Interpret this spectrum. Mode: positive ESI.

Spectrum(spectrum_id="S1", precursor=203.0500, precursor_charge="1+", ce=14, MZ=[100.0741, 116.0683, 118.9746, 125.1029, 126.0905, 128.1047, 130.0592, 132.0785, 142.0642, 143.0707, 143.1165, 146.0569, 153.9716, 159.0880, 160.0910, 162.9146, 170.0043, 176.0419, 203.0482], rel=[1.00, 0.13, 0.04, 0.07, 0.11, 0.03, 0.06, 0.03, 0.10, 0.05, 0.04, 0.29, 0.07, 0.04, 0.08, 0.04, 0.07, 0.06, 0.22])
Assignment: Best ion formula, uncertain: C6H12NaO6+. The call may need more than this one scan. Observed at 97 s.

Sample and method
Sample origin: Homo sapiens
Acquired on: Agilent 6550 QTOF
Method: RPLC positive mode
Material: follicular fluid
Sample: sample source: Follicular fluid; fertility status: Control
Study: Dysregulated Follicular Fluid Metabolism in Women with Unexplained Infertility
